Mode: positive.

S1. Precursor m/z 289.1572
m/z 41.038 intensiteit 0.133 (C3H5+)
m/z 43.054 intensiteit 0.812 (C3H7+)
m/z 54.034 intensiteit 1.000 (C3H4N+)
m/z 58.995 intensiteit 0.376 (C2H3S+)
m/z 59.060 intensiteit 0.448 (C2H7N2+)
m/z 70.066 intensiteit 0.746 (C4H8N+)
m/z 74.005 intensiteit 0.428 (C2H4NS+)
m/z 74.060 intensiteit 0.181 (C3H8NO+)
m/z 86.005 intensiteit 0.364 (C3H4NS+)
m/z 100.038 intensiteit 0.268 (C4H6NO2+ (C9H19NOS lost))
m/z 102.037 intensiteit 0.140 (C4H8NS+ (C9H17NO3 lost))
m/z 113.028 intensiteit 0.344
m/z 119.061 intensiteit 0.186 (C7H7N2+ (C6H18O3S lost))
m/z 128.052 intensiteit 0.798 (C6H10NS+ (C7H15NO3 lost))
Call: Ion C13H25N2O3S+, likely [M+H]+ of C13H24N2O3S; structure open. This scan alone may not settle the call. (p = 0.78). Retention 5.5 min.

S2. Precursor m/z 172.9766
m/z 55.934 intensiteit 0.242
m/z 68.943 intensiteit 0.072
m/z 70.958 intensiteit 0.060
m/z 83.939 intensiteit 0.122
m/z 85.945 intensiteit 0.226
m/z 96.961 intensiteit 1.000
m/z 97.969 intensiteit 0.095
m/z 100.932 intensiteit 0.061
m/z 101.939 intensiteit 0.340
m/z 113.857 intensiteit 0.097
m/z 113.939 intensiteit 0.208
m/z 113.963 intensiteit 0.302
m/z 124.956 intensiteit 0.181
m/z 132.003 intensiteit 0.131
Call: Likely inorganic or metal-containing ion. (p = 0.80). Retention 5.5 min.

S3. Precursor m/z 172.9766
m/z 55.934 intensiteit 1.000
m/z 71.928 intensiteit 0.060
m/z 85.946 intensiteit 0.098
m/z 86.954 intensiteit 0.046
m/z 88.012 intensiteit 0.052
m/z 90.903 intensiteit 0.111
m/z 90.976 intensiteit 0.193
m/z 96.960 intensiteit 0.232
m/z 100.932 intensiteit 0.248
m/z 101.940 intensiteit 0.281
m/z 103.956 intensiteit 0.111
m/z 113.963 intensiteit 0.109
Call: Likely inorganic or metal-containing ion. (p = 0.80). Retention 5.5 min.

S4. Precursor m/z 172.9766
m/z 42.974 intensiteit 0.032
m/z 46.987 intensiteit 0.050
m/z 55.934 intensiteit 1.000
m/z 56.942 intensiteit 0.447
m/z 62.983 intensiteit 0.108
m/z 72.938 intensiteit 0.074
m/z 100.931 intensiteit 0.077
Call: Likely inorganic or metal-containing ion. (p = 0.80). Retention 5.5 min.

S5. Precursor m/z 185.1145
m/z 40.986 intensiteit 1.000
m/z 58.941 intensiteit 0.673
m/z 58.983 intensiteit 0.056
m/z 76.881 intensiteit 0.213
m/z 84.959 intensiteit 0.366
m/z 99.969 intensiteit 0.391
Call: Likely inorganic or metal-containing ion. This scan alone may not settle the call. (p = 0.78). Retention 5.5 min.

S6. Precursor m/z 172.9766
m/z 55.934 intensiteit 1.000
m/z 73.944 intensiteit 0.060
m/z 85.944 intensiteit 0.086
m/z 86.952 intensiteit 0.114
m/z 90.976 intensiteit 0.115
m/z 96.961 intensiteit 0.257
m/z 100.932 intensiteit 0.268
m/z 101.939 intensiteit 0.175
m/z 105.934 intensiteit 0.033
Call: Likely inorganic or metal-containing ion. (p = 0.80). Retention 5.5 min.

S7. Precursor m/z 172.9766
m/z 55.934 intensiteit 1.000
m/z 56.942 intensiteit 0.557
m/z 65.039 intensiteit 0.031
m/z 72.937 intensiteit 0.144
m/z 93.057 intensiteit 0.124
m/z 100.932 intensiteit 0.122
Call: Likely inorganic or metal-containing ion. (p = 0.80). Retention 5.5 min.

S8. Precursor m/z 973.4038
m/z 244.129 intensiteit 0.028 (C10H18N3O4+)
m/z 517.202 intensiteit 0.019
m/z 603.255 intensiteit 0.023
m/z 684.271 intensiteit 0.025
m/z 702.286 intensiteit 0.068
m/z 712.273 intensiteit 0.028
m/z 730.282 intensiteit 0.252
m/z 731.293 intensiteit 0.023
m/z 787.305 intensiteit 0.058
m/z 844.327 intensiteit 0.116
m/z 927.391 intensiteit 0.033
m/z 955.393 intensiteit 0.353 (C46H55N10O13+ (H2O lost))
m/z 956.396 intensiteit 0.019
m/z 973.403 intensiteit 1.000 (C46H57N10O14+ precursor)
Call: Ion C46H57N10O14+, likely [M+H]+ of C46H56N10O14; structure open. Class: Carboxylic acids and derivatives. (p = 0.84). Retention 5.6 min.
Ranked candidates for C46H56N10O14 [M+H]+: 7% CCC1(C)Oc2cccc3c2NC2Oc4c5cc6cc4C32CC(NC(=O)C(C)NC(=O)CNC(=O)C(NC(=O)C(NC(=O)C2CCC(=O)N2)CC(C)C5)C6O)C(=O)NCC(=O)NCC(=O)NC1C(=O)O (in silico); 7% CC1Cc2cc3cc4c2OC2Nc5c6cccc5C42CC(NC(=O)C(C)NC(=O)CNC(=O)C(NC(=O)C(NC(=O)C2CCC(=O)N2)C1)C3O)C(=O)NCC(=O)NCC(=O)NC(C(=O)O)C(C(C)C)O6; 86% not listed

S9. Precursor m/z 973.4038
m/z 545.203 intensiteit 0.262
m/z 557.203 intensiteit 0.291
m/z 574.230 intensiteit 0.293
m/z 614.223 intensiteit 0.484
m/z 629.232 intensiteit 0.210
m/z 684.278 intensiteit 0.637
m/z 702.290 intensiteit 0.757
m/z 712.275 intensiteit 0.771
m/z 730.281 intensiteit 1.000
m/z 787.299 intensiteit 0.519 (C33H43N10O13+ (C13H14O lost))
m/z 798.320 intensiteit 0.263
m/z 844.325 intensiteit 0.258
m/z 955.393 intensiteit 0.619 (C46H55N10O13+ (H2O lost))
m/z 973.395 intensiteit 0.316 (C46H57N10O14+ precursor)
Call: Ion C46H57N10O14+, likely [M+H]+ of C46H56N10O14; structure open. Class: Carboxylic acids and derivatives. This scan alone may not settle the call. (p = 0.80). Retention 5.6 min.
Ranked candidates for C46H56N10O14 [M+H]+: 6% CCC1(C)Oc2cccc3c2NC2Oc4c5cc6cc4C32CC(NC(=O)C(C)NC(=O)CNC(=O)C(NC(=O)C(NC(=O)C2CCC(=O)N2)CC(C)C5)C6O)C(=O)NCC(=O)NCC(=O)NC1C(=O)O (in silico); 6% CC1Cc2cc3cc4c2OC2Nc5c6cccc5C42CC(NC(=O)C(C)NC(=O)CNC(=O)C(NC(=O)C(NC(=O)C2CCC(=O)N2)C1)C3O)C(=O)NCC(=O)NCC(=O)NC(C(=O)O)C(C(C)C)O6; 88% not listed

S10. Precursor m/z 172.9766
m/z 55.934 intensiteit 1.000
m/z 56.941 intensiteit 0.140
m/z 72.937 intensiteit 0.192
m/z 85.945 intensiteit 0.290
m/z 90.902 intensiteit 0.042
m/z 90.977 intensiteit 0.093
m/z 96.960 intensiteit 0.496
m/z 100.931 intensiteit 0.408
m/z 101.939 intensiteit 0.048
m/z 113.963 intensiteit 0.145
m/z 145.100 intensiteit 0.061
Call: Likely inorganic or metal-containing ion. (p = 0.80). Retention 5.6 min.

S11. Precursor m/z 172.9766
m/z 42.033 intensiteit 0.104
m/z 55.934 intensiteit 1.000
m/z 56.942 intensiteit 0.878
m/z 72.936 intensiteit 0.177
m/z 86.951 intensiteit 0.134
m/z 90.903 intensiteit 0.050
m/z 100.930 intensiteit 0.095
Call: Likely inorganic or metal-containing ion. (p = 0.80). Retention 5.6 min.

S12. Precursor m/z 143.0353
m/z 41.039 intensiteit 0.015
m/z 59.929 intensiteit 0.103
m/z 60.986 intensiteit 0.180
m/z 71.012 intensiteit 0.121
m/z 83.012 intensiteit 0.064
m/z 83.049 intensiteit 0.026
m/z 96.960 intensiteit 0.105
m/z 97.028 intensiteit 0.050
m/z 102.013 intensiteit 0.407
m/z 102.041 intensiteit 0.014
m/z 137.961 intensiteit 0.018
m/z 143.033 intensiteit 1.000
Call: Low-mass fragments fit 97.028 C5H5O2+, 83.049 C5H7O+. Retention 5.6 min.

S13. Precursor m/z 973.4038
m/z 730.283 intensiteit 0.107
m/z 730.334 intensiteit 0.014
m/z 826.386 intensiteit 0.041
m/z 844.326 intensiteit 0.020
m/z 847.991 intensiteit 0.020
m/z 848.283 intensiteit 0.015 (C38H42N9O14+ (C8H15N lost))
m/z 937.851 intensiteit 0.021
m/z 955.384 intensiteit 0.051
m/z 956.397 intensiteit 0.017 (C46H56N10O13+•)
m/z 957.102 intensiteit 0.023
m/z 967.585 intensiteit 0.008
m/z 968.531 intensiteit 0.008
m/z 968.596 intensiteit 0.008
m/z 973.406 intensiteit 1.000 (C46H57N10O14+ precursor)
Call: Ion C46H57N10O14+, likely [M+H]+ of C46H56N10O14; structure open. Class: Carboxylic acids and derivatives. This scan alone may not settle the call. (p = 0.80). Retention 5.6 min.
Ranked candidates for C46H56N10O14 [M+H]+: 6% CCC1(C)Oc2cccc3c2NC2Oc4c5cc6cc4C32CC(NC(=O)C(C)NC(=O)CNC(=O)C(NC(=O)C(NC(=O)C2CCC(=O)N2)CC(C)C5)C6O)C(=O)NCC(=O)NCC(=O)NC1C(=O)O (in silico); 6% CC1Cc2cc3cc4c2OC2Nc5c6cccc5C42CC(NC(=O)C(C)NC(=O)CNC(=O)C(NC(=O)C(NC(=O)C2CCC(=O)N2)C1)C3O)C(=O)NCC(=O)NCC(=O)NC(C(=O)O)C(C(C)C)O6; 88% not listed

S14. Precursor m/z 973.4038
m/z 500.193 intensiteit 0.225
m/z 545.208 intensiteit 0.214
m/z 556.218 intensiteit 0.297
m/z 645.261 intensiteit 0.222
m/z 658.264 intensiteit 0.195
m/z 684.280 intensiteit 0.403
m/z 702.289 intensiteit 0.355
m/z 730.287 intensiteit 1.000
m/z 741.306 intensiteit 0.233
m/z 769.296 intensiteit 0.197
m/z 787.299 intensiteit 0.275 (C33H43N10O13+ (C13H14O lost))
m/z 799.335 intensiteit 0.298
m/z 927.392 intensiteit 0.176
m/z 955.392 intensiteit 0.221 (C46H55N10O13+ (H2O lost))
Call: Ion C46H57N10O14+, likely [M+H]+ of C46H56N10O14; structure open. Class: Carboxylic acids and derivatives. This scan alone may not settle the call. (p = 0.78). Retention 5.6 min.
Ranked candidates for C46H56N10O14 [M+H]+: 6% CCC1(C)Oc2cccc3c2NC2Oc4c5cc6cc4C32CC(NC(=O)C(C)NC(=O)CNC(=O)C(NC(=O)C(NC(=O)C2CCC(=O)N2)CC(C)C5)C6O)C(=O)NCC(=O)NCC(=O)NC1C(=O)O (in silico); 6% CC1Cc2cc3cc4c2OC2Nc5c6cccc5C42CC(NC(=O)C(C)NC(=O)CNC(=O)C(NC(=O)C(NC(=O)C2CCC(=O)N2)C1)C3O)C(=O)NCC(=O)NCC(=O)NC(C(=O)O)C(C(C)C)O6; 88% not listed

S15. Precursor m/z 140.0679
m/z 43.017 intensiteit 0.311
m/z 55.934 intensiteit 0.214
m/z 96.078 intensiteit 1.000 (C4H11NNa+ (CO2 lost))
m/z 96.899 intensiteit 0.099
m/z 98.986 intensiteit 0.117
m/z 140.066 intensiteit 0.322
Call: Ion C5H11NNaO2+, likely [M+Na]+ of C5H11NO2; structure open. (p = 0.75). Retention 5.6 min.
Ranked candidates for C5H11NO2 [M+Na]+: 18% VALINE, CC(C)C(N)C(=O)O; 82% not listed

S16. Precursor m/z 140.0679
m/z 67.017 intensiteit 0.299 (C4H3O+ (CH8NNaO lost))
m/z 96.078 intensiteit 1.000 (C4H11NNa+ (CO2 lost))
Call: Ion C5H11NNaO2+, likely [M+Na]+ of C5H11NO2; structure open. (p = 0.78). Retention 5.6 min.
Ranked candidates for C5H11NO2 [M+Na]+: 15% VALINE, CC(C)C(N)C(=O)O; 85% not listed

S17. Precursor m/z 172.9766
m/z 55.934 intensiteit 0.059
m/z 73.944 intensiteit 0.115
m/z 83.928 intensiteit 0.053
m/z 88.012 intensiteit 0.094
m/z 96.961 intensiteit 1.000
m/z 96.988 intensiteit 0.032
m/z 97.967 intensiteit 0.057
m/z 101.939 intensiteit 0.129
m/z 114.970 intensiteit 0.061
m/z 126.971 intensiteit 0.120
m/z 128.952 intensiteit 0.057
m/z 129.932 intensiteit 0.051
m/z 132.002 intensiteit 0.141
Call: Likely inorganic or metal-containing ion. (p = 0.80). Retention 5.6 min.

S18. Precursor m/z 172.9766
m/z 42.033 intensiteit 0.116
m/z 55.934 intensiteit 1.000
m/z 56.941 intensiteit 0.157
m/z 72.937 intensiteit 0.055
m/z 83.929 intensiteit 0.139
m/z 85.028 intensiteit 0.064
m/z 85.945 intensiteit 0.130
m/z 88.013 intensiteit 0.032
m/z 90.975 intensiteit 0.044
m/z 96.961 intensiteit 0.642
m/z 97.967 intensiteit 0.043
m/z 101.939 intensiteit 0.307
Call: Likely inorganic or metal-containing ion. (p = 0.80). Retention 5.6 min.

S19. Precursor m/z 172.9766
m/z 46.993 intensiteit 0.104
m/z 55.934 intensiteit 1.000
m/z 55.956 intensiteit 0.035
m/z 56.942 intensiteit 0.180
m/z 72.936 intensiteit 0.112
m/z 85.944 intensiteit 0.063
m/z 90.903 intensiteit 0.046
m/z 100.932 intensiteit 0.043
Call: Likely inorganic or metal-containing ion. (p = 0.80). Retention 5.6 min.

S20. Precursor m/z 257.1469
m/z 81.054 intensiteit 0.234
m/z 96.078 intensiteit 1.000 (C4H11NNa+ (C6H11NO4 lost))
m/z 105.033 intensiteit 0.126 (C7H5O+ (C3H17N2NaO3 lost))
m/z 108.065 intensiteit 0.042 (C3H10NO3+ (C7H12NNaO lost))
m/z 112.077 intensiteit 0.055
Call: Tentative composition C10H22N2NaO4+. (p = 0.77). Retention 5.6 min.

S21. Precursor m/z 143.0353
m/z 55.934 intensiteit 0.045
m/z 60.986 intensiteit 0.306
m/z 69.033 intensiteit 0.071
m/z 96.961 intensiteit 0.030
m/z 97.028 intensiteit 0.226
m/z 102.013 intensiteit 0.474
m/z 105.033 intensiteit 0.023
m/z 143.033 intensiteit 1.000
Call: Low-mass fragments fit 97.028 C5H5O2+, 69.033 C4H5O+. Retention 5.6 min.

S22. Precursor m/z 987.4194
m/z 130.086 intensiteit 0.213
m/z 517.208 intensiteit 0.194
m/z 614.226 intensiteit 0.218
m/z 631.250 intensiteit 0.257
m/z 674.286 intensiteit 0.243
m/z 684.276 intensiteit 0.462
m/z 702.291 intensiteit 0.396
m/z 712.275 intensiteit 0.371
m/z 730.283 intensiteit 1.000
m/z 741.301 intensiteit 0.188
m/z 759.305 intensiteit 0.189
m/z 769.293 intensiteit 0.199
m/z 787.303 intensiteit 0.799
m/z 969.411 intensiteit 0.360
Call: Low-mass fragments fit 130.086 C6H12NO2+. Retention 5.7 min.

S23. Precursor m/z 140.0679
m/z 52.999 intensiteit 0.342 (CH2NaO+ (C4H9NO lost))
m/z 83.936 intensiteit 0.665
m/z 93.000 intensiteit 0.072
m/z 93.070 intensiteit 0.096
m/z 96.078 intensiteit 1.000 (C4H11NNa+ (CO2 lost))
Call: Ion C5H11NNaO2+, likely [M+Na]+ of C5H11NO2; structure open. (p = 0.89). Retention 5.7 min.
Ranked candidates for C5H11NO2 [M+Na]+: 17% Amyl nitrite, CC(C)CCON=O; 3% VALINE, CC(C)C(N)C(=O)O; 80% not listed

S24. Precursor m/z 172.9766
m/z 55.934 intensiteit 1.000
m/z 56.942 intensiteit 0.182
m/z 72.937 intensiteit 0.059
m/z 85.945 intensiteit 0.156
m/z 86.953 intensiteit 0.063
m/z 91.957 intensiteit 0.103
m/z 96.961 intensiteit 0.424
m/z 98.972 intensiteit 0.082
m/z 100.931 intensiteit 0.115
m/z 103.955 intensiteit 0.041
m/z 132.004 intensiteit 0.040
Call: Likely inorganic or metal-containing ion. (p = 0.80). Retention 5.7 min.

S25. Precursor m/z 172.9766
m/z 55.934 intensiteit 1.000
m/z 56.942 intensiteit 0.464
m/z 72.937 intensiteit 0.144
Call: Likely inorganic or metal-containing ion. (p = 0.80). Retention 5.7 min.

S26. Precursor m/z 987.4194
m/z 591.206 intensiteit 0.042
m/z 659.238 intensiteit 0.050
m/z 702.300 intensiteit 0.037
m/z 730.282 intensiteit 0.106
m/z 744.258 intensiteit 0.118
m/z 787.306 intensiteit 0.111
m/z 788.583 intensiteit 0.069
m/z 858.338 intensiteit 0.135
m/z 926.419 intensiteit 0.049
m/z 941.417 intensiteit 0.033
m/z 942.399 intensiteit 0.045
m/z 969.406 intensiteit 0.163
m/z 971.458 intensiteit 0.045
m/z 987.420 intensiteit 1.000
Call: Neutral losses: H2O to 969.406, CH3NO to 942.399. Retention 5.7 min.

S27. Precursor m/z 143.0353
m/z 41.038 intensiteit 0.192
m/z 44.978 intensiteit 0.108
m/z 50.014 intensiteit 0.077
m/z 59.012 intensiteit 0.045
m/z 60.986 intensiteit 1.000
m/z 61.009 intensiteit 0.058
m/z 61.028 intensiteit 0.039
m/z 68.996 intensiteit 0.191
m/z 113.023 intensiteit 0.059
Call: Low-mass fragments fit 113.023 C5H5O3+, 41.038 C3H5+. Retention 5.7 min.

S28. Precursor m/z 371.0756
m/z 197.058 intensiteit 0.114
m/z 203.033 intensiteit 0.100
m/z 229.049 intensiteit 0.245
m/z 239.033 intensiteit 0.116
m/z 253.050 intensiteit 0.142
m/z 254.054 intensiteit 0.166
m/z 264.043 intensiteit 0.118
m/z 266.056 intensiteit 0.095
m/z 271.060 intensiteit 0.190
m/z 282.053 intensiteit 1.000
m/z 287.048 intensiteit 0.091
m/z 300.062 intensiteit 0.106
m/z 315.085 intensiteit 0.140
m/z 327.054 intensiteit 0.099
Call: Ion formula C19H15O8+; adduct and structure open. Retention 5.8 min.

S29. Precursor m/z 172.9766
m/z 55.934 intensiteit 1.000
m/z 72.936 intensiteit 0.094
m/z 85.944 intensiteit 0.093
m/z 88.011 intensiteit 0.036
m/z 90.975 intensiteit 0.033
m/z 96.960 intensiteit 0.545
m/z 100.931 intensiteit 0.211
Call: Likely inorganic or metal-containing ion. (p = 0.80). Retention 5.8 min.

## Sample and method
Sample origin: Aspergillus section Flavi
Mass spectrometer: Agilent Quadrupole Time-of-Flight LC/MS
Run details: extract: isopropanol:ethyl acetate (1:3) with 1% formic acid; time: 7 days; material: agar culture plugs; medium: Czapek yeast agar (CYA)
Data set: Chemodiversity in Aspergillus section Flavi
